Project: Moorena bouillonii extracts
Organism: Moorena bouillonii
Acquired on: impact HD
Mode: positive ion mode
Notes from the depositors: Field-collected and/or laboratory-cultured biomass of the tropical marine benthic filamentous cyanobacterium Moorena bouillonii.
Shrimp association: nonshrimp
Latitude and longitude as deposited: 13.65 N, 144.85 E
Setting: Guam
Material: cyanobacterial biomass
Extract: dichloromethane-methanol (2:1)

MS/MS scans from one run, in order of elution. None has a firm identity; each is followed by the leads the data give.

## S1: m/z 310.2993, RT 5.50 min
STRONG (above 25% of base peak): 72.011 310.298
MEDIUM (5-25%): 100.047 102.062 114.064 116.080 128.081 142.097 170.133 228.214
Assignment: No annotation.

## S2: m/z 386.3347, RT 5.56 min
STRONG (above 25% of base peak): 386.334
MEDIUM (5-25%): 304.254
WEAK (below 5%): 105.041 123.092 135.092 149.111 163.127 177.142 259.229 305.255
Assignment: Fragments with one fitting formula: 135.092 C8H11N2+, 123.092 C7H11N2+.

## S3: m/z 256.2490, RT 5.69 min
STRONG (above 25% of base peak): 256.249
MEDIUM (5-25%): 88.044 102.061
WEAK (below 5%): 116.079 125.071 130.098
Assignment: Not annotated.

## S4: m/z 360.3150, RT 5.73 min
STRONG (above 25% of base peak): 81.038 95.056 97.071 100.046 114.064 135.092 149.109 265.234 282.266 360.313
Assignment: Fragments with one fitting formula: 135.092 C8H11N2+.

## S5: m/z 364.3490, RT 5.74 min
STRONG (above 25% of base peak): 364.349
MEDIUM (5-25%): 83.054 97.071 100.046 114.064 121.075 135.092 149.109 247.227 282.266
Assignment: Fragments with one fitting formula: 135.092 C8H11N2+.

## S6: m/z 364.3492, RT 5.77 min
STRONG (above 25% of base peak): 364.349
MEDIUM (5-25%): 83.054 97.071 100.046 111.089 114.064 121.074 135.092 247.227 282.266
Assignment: Fragments with one fitting formula: 135.092 C8H11N2+.

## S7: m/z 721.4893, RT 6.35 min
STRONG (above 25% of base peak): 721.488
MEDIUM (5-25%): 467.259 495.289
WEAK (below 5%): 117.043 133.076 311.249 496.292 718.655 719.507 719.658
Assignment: Fragments with one fitting formula: 133.076 C8H9N2+.

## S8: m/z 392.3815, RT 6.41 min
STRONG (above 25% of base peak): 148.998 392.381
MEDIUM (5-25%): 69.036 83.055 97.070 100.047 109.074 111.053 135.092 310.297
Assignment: Fragments with one fitting formula: 135.092 C8H11N2+.

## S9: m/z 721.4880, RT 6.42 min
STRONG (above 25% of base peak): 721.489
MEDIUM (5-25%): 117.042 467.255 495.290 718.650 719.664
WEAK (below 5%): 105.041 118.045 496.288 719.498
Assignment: No confident match or formula.

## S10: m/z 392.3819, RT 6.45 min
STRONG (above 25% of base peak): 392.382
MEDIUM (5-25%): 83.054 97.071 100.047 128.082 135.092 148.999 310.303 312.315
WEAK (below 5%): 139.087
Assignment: Fragments with one fitting formula: 139.087 C7H11N2O+, 128.082 C5H10N3O+.

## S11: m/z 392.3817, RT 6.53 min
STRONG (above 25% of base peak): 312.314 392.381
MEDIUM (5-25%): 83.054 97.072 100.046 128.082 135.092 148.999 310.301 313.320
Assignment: Fragments with one fitting formula: 135.092 C8H11N2+, 128.082 C5H10N3O+.

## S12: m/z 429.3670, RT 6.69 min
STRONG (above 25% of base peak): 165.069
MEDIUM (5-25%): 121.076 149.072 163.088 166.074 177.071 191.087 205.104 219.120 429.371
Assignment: Fragments with one fitting formula: 121.076 C7H9N2+.

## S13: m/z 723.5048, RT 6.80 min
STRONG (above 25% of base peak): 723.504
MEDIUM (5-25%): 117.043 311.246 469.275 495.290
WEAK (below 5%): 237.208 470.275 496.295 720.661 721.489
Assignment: No annotation.

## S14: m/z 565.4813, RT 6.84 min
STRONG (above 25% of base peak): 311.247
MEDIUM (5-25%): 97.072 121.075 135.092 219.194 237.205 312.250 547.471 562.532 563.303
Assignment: Neutral losses: H2O to 547.471. Fragments with one fitting formula: 135.092 C8H11N2+.

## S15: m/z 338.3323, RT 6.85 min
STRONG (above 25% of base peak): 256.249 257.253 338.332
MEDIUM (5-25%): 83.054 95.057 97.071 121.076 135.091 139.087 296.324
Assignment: Fragments with one fitting formula: 135.091 C8H11N2+, 121.076 C7H9N2+.

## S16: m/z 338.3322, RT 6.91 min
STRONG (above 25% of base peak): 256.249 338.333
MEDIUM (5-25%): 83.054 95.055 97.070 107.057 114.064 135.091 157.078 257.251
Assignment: Fragments with one fitting formula: 135.091 C8H11N2+.

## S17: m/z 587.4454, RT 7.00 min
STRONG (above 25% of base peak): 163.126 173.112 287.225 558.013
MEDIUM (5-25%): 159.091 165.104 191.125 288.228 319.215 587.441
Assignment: Fragments with one fitting formula: 159.091 C10H11N2+.

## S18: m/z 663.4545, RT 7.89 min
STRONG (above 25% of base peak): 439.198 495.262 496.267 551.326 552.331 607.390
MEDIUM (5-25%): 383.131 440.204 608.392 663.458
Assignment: The ion is C42H64O4P+. This scan alone may not settle the call.

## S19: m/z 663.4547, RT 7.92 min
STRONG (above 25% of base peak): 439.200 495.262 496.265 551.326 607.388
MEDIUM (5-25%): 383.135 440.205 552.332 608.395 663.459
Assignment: The ion is C42H64O4P+. This scan alone may not settle the call.

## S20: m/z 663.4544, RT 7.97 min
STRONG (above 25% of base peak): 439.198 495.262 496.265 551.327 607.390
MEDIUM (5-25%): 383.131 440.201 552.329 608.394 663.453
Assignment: The ion is C42H64O4P+. This scan alone may not settle the call.

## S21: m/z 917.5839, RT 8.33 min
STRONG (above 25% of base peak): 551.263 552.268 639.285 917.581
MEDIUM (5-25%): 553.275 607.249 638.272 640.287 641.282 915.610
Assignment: Ion formula probably C56H77N4O7+.
Possible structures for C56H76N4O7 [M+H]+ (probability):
C=Cc1c(C)c2cc3nc(c4c5nc(cc6[nH]c(cc1[nH]2)c(C)c6CC)C(C)=C5C(=O)OC4(OC)C(=O)OC)C(CCC(=O)OCC=C(C)CCCC(C)CCCC(C)CCCC(C)C)C3C 0.16
C=Cc1c2[nH]c(c1C)C=C1N=C(C(=C(O)C(=O)OC)C3=NC(=CC4=NC(=C2)C(C)=C4CC)C(C)=C3C(=O)OC)C(CCC(=O)OCC=C(C)CCCC(C)CCCC(C)CCCC(C)C)C1C 0.06
something else 0.78
Annotated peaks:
551.263 C30H37N3O7+•
917.581 precursor

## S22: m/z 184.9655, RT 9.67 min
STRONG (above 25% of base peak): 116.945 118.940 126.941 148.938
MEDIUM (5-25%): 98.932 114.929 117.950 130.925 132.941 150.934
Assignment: Likely inorganic or metal-containing ion.

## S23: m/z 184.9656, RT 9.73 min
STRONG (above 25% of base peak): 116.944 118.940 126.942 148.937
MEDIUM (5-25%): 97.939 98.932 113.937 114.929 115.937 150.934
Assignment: Likely inorganic or metal-containing ion.

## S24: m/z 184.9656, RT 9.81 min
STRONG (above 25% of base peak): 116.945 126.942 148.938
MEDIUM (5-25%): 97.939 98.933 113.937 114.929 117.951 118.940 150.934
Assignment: Likely inorganic or metal-containing ion.

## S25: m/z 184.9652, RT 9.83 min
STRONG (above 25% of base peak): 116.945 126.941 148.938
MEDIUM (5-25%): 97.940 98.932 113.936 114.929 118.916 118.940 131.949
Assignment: Likely inorganic or metal-containing ion.

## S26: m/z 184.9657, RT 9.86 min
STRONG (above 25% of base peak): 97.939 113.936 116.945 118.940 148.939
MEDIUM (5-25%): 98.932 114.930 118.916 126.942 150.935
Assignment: Likely inorganic or metal-containing ion.

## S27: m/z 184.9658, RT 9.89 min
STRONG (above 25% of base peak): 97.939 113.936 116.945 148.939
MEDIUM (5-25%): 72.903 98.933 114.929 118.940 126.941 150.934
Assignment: Likely inorganic or metal-containing ion.
